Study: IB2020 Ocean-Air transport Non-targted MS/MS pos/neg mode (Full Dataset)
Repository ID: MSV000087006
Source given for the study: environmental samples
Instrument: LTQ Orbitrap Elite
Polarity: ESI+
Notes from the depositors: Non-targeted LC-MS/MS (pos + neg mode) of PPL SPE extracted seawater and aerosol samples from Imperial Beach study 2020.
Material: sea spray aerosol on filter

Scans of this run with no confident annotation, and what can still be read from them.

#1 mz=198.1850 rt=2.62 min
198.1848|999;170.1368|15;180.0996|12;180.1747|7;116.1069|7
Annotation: Tentative composition C12H24NO+. This scan alone may not settle the call.

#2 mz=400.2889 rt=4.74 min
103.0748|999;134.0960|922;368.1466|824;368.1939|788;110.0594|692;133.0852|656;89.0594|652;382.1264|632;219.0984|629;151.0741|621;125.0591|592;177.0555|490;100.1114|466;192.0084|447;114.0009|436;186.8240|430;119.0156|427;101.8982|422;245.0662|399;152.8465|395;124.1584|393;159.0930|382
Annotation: Tentative composition C18H42NO8+. Another ion of the same compound would help confirm this.

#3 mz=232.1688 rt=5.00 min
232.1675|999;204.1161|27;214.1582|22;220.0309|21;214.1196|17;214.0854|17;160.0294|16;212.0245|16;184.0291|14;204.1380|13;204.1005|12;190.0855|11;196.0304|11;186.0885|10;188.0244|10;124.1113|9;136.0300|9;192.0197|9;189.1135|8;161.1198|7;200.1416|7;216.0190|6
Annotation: Tentative composition C15H22NO+.

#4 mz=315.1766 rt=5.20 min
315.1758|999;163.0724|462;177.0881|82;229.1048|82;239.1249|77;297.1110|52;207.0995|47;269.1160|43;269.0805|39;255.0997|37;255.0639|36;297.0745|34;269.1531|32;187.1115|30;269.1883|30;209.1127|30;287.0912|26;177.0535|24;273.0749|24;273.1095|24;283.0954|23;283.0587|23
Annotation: Tentative composition C14H28NaO6+. Estimated probability 0.68.
Assigned peaks: 315.1758: C14H28NaO6+ precursor; 239.1249: C11H20NaO4+; 229.1048: C9H18NaO5+; 187.1115: C13H15O+
Structure candidates for C14H28O6 [M+Na]+, most likely first: Octyl beta-D-glucopyranoside, CCCCCCCCOC1OC(CO)C(O)C(O)C1O 0.35; not listed 0.65

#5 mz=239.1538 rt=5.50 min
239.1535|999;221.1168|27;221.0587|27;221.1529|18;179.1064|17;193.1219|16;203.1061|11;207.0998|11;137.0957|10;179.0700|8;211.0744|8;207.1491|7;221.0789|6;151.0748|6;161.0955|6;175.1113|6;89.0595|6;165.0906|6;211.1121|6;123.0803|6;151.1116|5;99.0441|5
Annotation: By mass alone: 89.0595 C4H9O2+. Often a marker: 89.0595 (polyethylene glycol unit); isomers are possible.

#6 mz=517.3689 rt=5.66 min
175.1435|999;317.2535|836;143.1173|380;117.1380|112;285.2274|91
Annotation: Ion C24H49N6O6+, likely [M+H]+ of C24H48N6O6; structure open. This scan alone may not settle the call. Estimated probability 0.82.
Assigned peaks: 317.2535: C15H33N4O3+; 285.2274: C14H29N4O2+; 175.1435: C8H19N2O2+; 143.1173: C7H15N2O+; 117.1380: C6H17N2+
Structure candidates for C24H48N6O6 [M+H]+, most likely first: COC(=O)NCCCCCCNC(=O)NCCCCCCNC(=O)NCCCCCCNC(=O)OC (in silico) 0.17; not listed 0.83

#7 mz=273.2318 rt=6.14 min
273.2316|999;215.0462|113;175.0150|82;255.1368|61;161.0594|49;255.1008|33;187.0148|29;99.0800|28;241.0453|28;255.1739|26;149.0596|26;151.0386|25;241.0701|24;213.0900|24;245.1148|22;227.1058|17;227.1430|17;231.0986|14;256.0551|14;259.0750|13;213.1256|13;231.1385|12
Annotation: Unknown.

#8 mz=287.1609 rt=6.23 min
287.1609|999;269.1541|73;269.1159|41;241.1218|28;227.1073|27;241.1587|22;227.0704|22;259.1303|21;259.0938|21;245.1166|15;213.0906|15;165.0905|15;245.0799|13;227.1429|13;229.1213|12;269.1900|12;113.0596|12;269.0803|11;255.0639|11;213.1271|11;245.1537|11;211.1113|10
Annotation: Losses from the precursor: C2H4 to 259.1303. By mass alone: 165.0905 C10H13O2+, 113.0596 C6H9O2+.

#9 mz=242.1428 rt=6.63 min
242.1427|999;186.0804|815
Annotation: [M+H]+ of C10H19N5S, probably Terbutryn, CCNc1nc(NC(C)(C)C)nc(SC)n1. This scan alone may not settle the call. Estimated probability 0.88.
Assigned peaks: 242.1427: C10H20N5S+ precursor; 186.0804: C6H12N5S+ from *Nc1nc(NCC)nc(SC)n1
Structure candidates for C10H19N5S [M+H]+, most likely first: Terbutryn, CCNc1nc(NC(C)(C)C)nc(SC)n1 0.88; not listed 0.12

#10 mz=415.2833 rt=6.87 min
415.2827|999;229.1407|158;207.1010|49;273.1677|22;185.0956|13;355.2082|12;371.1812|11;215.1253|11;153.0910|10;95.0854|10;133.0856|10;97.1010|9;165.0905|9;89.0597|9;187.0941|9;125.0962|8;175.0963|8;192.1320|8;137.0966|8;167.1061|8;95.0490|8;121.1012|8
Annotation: By mass alone: 165.0905 C10H13O2+, 153.0910 C9H13O2+, 133.0856 C6H13O3+, 125.0962 C8H13O+, 97.1010 C7H13+, 95.0854 C7H11+, 89.0597 C4H9O2+.

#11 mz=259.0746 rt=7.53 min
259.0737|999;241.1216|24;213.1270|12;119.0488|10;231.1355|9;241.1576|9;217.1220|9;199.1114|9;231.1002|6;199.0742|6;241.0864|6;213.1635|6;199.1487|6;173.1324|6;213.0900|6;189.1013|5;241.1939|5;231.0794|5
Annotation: Losses from the precursor: CO to 231.0794.

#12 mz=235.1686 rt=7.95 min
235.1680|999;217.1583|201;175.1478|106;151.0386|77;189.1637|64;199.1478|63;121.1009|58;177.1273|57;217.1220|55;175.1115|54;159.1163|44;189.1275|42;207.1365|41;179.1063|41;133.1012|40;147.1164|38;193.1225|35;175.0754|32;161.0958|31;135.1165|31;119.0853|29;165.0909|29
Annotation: Ion C15H23O2+, likely [M+H]+ of C15H22O2; structure open. Estimated probability 0.84.
Assigned peaks: 235.1680: C15H23O2+ precursor; 217.1583: C15H21O+; 207.1365: C13H19O2+; 199.1478: C15H19+; 193.1225: C12H17O2+; 189.1637: C14H21+; 189.1275: C13H17O+; 179.1063: C11H15O2+; 177.1273: C12H17O+; 175.1478: C13H19+; 175.1115: C12H15O+; 165.0909: C10H13O2+; 161.0958: C11H13O+; 159.1163: C12H15+; 147.1164: C11H15+; 135.1165: C10H15+; 133.1012: C10H13+; 121.1009: C9H13+; 119.0853: C9H11+

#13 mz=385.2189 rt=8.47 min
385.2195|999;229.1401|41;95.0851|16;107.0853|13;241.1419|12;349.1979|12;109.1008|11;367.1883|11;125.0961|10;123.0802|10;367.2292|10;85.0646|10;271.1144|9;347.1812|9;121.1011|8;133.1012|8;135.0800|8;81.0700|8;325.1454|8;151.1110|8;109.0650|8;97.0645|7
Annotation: Losses from the precursor: 2 H2O to 349.1979. By mass alone: 151.1110 C10H15O+, 135.0800 C9H11O+, 133.1012 C10H13+, 125.0961 C8H13O+, 123.0802 C8H11O+, 121.1011 C9H13+, 109.1008 C8H13+, 107.0853 C8H11+, 97.0645 C6H9O+, 95.0851 C7H11+, 85.0646 C5H9O+, 81.0700 C6H9+.

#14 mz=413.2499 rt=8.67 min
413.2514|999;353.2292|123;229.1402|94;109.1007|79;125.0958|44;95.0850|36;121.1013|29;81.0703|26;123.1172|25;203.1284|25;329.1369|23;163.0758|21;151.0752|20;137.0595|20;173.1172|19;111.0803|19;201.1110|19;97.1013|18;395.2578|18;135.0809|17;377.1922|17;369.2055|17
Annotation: Losses from the precursor: C2H4O2 to 353.2292. By mass alone: 173.1172 C9H17O3+, 151.0752 C9H11O2+, 137.0595 C8H9O2+, 125.0958 C8H13O+, 121.1013 C9H13+, 111.0803 C7H11O+, 109.1007 C8H13+, 97.1013 C7H13+, 95.0850 C7H11+. Formula candidates: C20H38NaO7+ 0.23.

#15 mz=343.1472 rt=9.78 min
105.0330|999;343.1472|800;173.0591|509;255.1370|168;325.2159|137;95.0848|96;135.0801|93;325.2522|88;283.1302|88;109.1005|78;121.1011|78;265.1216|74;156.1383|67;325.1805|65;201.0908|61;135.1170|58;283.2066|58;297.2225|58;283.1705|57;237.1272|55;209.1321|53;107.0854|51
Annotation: By mass alone: 135.0801 C9H11O+, 121.1011 C9H13+, 109.1005 C8H13+, 107.0854 C8H11+, 95.0848 C7H11+.

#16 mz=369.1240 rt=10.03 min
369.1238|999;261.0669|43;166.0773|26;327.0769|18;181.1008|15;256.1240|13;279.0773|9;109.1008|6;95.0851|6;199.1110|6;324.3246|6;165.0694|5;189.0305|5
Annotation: Ion C21H22O4P+, likely [M+H]+ of C21H21O4P; structure open. Likely class: Organic phosphoric acids and derivatives. Estimated probability 0.98.
Assigned peaks: 369.1238: C21H22O4P+ precursor; 327.0769: C18H16O4P+; 279.0773: C14H16O4P+; 261.0669: C14H14O3P+; 256.1240: C20H16+•; 199.1110: C14H15O+; 189.0305: C7H10O4P+; 181.1008: C14H13+; 166.0773: C13H10+•; 165.0694: C13H9+; 109.1008: C8H13+; 95.0851: C7H11+
Structure candidates for C21H21O4P [M+H]+, most likely first: Tri-o-tolyl phosphate, Cc1ccccc1OP(=O)(Oc1ccccc1C)Oc1ccccc1C 0.30; Tris(4-methylphenyl) phosphate, Cc1ccc(OP(=O)(Oc2ccc(C)cc2)Oc2ccc(C)cc2)cc1 0.30; Tri-m-Tolyl Phosphate, Cc1cccc(OP(=O)(Oc2cccc(C)c2)Oc2cccc(C)c2)c1 0.10; not listed 0.30

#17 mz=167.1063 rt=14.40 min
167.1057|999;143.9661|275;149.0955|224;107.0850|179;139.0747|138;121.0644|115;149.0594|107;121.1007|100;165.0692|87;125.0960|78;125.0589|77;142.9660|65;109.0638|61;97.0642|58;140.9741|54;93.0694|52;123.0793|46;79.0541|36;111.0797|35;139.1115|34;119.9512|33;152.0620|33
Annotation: Ion C10H15O2+, likely [M+H]+ of C10H14O2; structure open. Estimated probability 0.94.
Assigned peaks: 167.1057: C10H15O2+ precursor; 149.0955: C10H13O+; 139.1115: C9H15O+; 139.0747: C8H11O2+; 125.0960: C8H13O+; 125.0589: C7H9O2+; 123.0793: C8H11O+; 121.1007: C9H13+; 121.0644: C8H9O+; 111.0797: C7H11O+; 109.0638: C7H9O+; 107.0850: C8H11+; 97.0642: C6H9O+; 93.0694: C7H9+; 79.0541: C6H7+
Structure candidates for C10H14O2 [M+H]+, most likely first: Camphorquinone, CC12CCC(C(=O)C1=O)C2(C)C 0.06; Oxocamphor, CC1(C)C2CCC1(C=O)C(=O)C2 0.04; C=C(C)C1CC(=O)C2(C)OC2C1 0.04; 6a-hydroxy-3,6-dimethyl-1,3,3a,4-tetrahydropentalen-2-one, CC1=CCC2C(C)C(=O)CC12O 0.03; not listed 0.83

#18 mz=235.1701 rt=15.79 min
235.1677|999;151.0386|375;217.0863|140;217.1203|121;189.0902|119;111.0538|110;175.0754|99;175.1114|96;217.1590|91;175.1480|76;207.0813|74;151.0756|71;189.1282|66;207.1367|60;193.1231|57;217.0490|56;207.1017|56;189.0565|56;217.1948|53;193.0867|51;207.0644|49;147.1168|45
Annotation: Losses from the precursor: H2O to 217.1590, C3H6 to 193.1231, C2H6O to 189.1282, C2H4O2 to 175.1480. By mass alone: 147.1168 C11H15+.
